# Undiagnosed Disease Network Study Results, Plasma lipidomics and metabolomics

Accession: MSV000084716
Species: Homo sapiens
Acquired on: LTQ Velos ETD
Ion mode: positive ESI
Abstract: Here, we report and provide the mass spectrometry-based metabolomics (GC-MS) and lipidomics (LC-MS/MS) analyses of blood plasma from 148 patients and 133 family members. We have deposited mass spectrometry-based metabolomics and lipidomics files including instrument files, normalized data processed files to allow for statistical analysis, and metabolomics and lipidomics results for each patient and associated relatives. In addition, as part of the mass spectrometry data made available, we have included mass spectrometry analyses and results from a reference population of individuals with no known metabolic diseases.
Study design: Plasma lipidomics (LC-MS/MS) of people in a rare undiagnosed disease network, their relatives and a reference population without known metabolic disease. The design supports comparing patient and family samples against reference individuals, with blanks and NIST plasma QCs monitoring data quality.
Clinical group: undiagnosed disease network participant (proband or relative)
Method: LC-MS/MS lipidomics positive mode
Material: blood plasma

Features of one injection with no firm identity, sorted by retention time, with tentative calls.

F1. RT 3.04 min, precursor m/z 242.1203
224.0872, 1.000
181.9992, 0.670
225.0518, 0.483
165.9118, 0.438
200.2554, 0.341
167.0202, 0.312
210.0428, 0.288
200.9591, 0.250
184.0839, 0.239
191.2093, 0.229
Tentative composition C12H20NO2S+. This scan alone may not settle the call. Some main peaks are unassigned, so the spectrum may be mixed.

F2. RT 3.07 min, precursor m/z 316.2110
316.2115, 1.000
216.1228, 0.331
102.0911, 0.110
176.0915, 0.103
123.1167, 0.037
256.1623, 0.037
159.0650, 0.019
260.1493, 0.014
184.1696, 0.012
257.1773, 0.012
Likely formula C16H29NO5 ([M+H]+, ion C16H30NO5+).
Structure candidates for C16H29NO5 [M+H]+, most likely first: COC(=O)CCC(=O)OCCN1C(C)(C)CC(O)CC1(C)C: 37%; C=C(CC(=O)OC)OOCCN1C(C)(C)CC(O)CC1(C)C: 17%; not listed: 46%
Peak assignments: 102.0911 = C5H12NO+; 123.1167 = C9H15+; 159.0650 = C7H11O4+; 176.0915 = C7H14NO4+; 216.1228 = C10H18NO4+; 260.1493 = C12H22NO5+; 316.2115 = C16H30NO5+ precursor

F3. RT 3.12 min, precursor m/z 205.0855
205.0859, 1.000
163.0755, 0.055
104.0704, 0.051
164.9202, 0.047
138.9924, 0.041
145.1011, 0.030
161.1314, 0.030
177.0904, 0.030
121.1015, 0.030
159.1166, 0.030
Tentative composition C12H13O3+.

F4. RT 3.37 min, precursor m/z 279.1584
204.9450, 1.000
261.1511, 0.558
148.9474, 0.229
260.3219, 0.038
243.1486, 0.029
Ion formula C16H23O4+; adduct and structure open. This scan alone may not settle the call. Some main peaks are unassigned, so the spectrum may be mixed.

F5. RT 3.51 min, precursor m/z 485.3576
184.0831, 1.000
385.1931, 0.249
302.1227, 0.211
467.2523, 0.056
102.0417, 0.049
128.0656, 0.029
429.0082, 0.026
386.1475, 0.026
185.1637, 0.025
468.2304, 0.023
Likely formula C26H48N2O6 ([M+H]+, ion C26H49N2O6+). This scan alone may not settle the call.
Structure candidates for C26H48N2O6 [M+H]+, most likely first: CC1(C)CC(OC(=O)CCC(=O)OC2CC(C)(C)N(CCO)C(C)(C)C2)CC(C)(C)N1CCO: 40%; CCON1C(C)(C)CC(OC(=O)CCC(=O)OC2CC(C)(C)N(OCC)C(C)(C)C2)CC1(C)C: 4%; not listed: 56%
Peak assignments: 184.0831 = C8H12N2O3+•

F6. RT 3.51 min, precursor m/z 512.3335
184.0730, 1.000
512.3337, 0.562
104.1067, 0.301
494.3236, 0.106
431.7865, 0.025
A weak lead: LPC 16:0;O, C24H50NO8P, [M+H]+. Another ion of the same compound would help confirm this.
Peak assignments: 104.1067 = C5H14NO+; 184.0730 = C5H15NO4P+; 494.3236 = C24H49NO7P+; 512.3337 = C24H51NO8P+ precursor

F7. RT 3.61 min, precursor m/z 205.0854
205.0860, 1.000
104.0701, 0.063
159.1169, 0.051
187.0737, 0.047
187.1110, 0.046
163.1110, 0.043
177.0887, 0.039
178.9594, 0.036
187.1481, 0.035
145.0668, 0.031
Tentative composition C12H13O3+. This scan alone may not settle the call.

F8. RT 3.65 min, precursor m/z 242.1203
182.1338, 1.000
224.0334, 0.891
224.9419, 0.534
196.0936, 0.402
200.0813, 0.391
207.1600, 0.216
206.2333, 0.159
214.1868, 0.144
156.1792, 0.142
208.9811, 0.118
Tentative composition C12H20NO2S+. This scan alone may not settle the call. Some main peaks are unassigned, so the spectrum may be mixed.
